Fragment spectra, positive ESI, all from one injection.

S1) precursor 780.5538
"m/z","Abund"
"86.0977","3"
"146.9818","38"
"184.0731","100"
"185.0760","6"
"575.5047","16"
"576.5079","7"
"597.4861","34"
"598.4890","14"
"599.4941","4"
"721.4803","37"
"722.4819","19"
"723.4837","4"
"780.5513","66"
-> Ion formula probably C42H80NNaO8P+. Class: Glycerophospholipids. Confidence 0.62. Elutes at 13.1 min.
Peak assignments: 146.9818 C2H5NaO4P+; 575.5047 C37H67O4+; 721.4803 C39H71NaO8P+; 780.5513 precursor

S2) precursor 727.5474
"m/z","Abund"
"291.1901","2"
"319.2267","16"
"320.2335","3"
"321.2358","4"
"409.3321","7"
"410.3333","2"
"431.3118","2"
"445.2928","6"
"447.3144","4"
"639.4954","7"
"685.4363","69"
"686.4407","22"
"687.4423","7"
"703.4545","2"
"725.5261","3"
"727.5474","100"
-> Ion formula probably C43H76NaO7+. Elutes at 11.9 min.

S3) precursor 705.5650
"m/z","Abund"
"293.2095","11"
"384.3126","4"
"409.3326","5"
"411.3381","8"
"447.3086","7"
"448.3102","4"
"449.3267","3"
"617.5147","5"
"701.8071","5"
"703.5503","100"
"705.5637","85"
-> Ion formula probably C41H78NaO7+. Elutes at 12.5 min.

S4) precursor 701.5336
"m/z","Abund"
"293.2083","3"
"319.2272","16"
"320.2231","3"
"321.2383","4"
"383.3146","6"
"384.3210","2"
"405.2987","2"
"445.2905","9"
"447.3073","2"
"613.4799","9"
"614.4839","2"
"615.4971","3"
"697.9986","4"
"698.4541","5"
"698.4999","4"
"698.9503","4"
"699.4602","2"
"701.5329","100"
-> Ion formula probably C41H74NaO7+. Elutes at 11.9 min.
Peak assignments: 293.2083 C16H30NaO3+; 319.2272 C20H31O3+; 383.3146 C23H43O4+; 445.2905 C25H42NaO5+; 447.3073 C25H44NaO5+; 701.5329 precursor

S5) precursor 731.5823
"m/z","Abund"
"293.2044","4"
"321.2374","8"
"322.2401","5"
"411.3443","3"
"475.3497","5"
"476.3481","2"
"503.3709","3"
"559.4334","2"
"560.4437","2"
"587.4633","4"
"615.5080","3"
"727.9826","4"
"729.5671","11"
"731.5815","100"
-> Ion formula probably C43H80NaO7+. Elutes at 12.8 min.

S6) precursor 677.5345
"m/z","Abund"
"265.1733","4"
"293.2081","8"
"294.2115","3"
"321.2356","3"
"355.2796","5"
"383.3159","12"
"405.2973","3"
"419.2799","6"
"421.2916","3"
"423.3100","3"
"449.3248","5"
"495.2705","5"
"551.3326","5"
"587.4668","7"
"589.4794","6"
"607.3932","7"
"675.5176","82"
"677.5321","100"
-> Ion formula probably C39H74NaO7+. Elutes at 11.8 min.

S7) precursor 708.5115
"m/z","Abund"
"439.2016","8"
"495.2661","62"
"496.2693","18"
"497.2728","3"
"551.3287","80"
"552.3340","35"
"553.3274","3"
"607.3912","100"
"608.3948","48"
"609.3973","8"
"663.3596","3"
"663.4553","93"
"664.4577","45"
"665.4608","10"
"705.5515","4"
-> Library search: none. Tentative formulas, best first: C44H71NO4P+, score 0.13. Elutes at 11.8 min.

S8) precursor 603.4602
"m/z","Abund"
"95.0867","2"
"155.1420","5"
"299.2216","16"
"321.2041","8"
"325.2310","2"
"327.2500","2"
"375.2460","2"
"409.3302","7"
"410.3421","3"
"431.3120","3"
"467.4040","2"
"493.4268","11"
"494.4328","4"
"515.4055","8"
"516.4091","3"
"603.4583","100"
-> Ion formula probably C35H64NaO6+. Elutes at 11.9 min.
Peak assignments: 155.1420 C10H19O+; 299.2216 C17H31O4+; 321.2041 C17H30NaO4+; 327.2500 C17H36NaO4+; 431.3120 C25H44NaO4+; 493.4268 C31H57O4+; 515.4055 C31H56NaO4+; 603.4583 precursor

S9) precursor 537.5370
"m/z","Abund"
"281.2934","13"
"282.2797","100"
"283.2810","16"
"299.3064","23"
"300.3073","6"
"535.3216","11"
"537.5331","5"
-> Ion formula probably C34H69N2O2+. A better scan would help confirm this. Confidence 0.57. Elutes at 12.0 min.
Peak assignments: 282.2797 C18H36NO+; 299.3064 C18H39N2O+; 537.5331 precursor
Candidates for C34H68N2O2 [M+H]+, with the chance of each: N-[2-(hexadecanoylamino)ethyl]hexadecanamide, CCCCCCCCCCCCCCCC(=O)NCCNC(=O)CCCCCCCCCCCCCCC, p=0.35; not listed, p=0.65

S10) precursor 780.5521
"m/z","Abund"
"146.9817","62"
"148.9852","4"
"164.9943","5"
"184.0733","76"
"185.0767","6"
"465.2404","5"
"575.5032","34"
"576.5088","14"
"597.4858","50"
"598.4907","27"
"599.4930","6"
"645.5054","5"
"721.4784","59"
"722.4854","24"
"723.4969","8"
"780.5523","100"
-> Ion formula probably C42H80NNaO8P+. Class: Glycerophospholipids. Confidence 0.62. Elutes at 13.1 min.
Peak assignments: 146.9817 C2H5NaO4P+; 575.5032 C37H67O4+; 598.4907 C37H67NaO4+•; 721.4784 C39H71NaO8P+; 722.4854 C39H72NaO8P+•; 780.5523 precursor

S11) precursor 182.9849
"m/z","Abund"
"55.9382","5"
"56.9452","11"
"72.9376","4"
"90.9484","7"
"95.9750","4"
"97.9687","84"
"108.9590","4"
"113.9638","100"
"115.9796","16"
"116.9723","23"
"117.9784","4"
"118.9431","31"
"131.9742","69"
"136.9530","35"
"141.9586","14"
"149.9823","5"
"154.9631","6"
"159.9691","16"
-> Reads as inorganic or metal-containing ion. Confidence 0.80. Elutes at 13.5 min.

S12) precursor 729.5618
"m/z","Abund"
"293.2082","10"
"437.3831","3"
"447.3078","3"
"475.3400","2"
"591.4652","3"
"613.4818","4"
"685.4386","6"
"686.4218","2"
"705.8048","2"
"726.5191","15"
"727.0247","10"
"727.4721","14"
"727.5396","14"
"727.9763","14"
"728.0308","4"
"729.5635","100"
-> Ion formula probably C43H78NaO7+. A better scan would help confirm this. Elutes at 12.2 min.

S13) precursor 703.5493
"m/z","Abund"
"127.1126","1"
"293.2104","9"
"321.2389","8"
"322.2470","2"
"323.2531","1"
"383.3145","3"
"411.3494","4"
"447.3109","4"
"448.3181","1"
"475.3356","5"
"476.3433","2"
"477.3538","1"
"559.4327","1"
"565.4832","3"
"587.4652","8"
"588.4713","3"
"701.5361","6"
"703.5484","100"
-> Ion formula probably C41H76NaO7+. Elutes at 12.2 min.
Peak assignments: 127.1126 C8H15O+; 293.2104 C18H29O3+; 321.2389 C18H34NaO3+; 477.3538 C27H50NaO5+; 559.4327 C33H60NaO5+; 565.4832 C35H65O5+; 587.4652 C35H64NaO5+; 703.5484 precursor

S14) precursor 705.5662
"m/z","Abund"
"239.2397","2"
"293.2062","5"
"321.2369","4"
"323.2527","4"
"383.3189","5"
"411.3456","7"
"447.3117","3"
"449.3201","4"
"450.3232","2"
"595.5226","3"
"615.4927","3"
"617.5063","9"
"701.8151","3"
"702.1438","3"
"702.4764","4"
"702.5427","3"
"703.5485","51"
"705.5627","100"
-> Ion formula probably C41H78NaO7+. A better scan would help confirm this. Elutes at 12.5 min.

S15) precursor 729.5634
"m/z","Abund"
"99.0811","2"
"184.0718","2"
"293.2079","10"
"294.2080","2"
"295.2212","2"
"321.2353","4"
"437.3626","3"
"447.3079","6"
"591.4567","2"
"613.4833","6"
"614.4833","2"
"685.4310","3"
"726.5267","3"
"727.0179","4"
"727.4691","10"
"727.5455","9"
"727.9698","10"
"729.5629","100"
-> Ion formula probably C43H78NaO7+. A better scan would help confirm this. Elutes at 12.2 min.

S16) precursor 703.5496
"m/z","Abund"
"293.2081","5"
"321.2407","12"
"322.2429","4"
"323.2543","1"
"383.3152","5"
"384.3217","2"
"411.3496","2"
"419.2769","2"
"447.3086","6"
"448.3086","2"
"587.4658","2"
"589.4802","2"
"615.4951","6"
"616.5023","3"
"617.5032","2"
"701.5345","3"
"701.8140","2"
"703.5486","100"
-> Ion formula probably C41H76NaO7+. Elutes at 12.3 min.
Peak assignments: 293.2081 C16H30NaO3+; 321.2407 C18H34NaO3+; 323.2543 C18H36NaO3+; 383.3152 C23H43O4+; 419.2769 C23H40NaO5+; 447.3086 C25H44NaO5+; 587.4658 C35H64NaO5+; 615.4951 C37H68NaO5+; 703.5486 precursor

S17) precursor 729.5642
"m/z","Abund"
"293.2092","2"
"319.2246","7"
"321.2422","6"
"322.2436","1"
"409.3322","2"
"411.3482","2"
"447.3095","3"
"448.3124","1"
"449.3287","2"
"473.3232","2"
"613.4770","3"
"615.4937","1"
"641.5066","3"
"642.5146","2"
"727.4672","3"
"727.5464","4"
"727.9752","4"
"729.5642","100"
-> Ion formula probably C43H78NaO7+. Confidence 0.50. Elutes at 12.3 min.
Peak assignments: 293.2092 C16H30NaO3+; 319.2246 C18H32NaO3+; 321.2422 C20H33O3+; 409.3322 C25H45O4+; 411.3482 C25H47O4+; 473.3232 C27H46NaO5+; 615.4937 C37H68NaO5+; 729.5642 precursor

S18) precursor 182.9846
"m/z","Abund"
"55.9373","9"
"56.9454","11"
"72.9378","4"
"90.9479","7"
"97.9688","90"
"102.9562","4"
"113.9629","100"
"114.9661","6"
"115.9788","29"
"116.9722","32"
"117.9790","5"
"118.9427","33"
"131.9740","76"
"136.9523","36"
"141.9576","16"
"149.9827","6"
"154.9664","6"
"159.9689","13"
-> Reads as inorganic or metal-containing ion. Confidence 0.80. Elutes at 13.4 min.

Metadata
Source given for the study: food metagenome
Instrument: maXis
Food category: food_source_plant
Setting: solid material, frozen
Method: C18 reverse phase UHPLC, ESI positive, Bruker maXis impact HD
Material: Muffin_fruit
Extract: ethanol-water (19:1)
Title: GFOP - Food - Beverage - Data set 1
Keywords: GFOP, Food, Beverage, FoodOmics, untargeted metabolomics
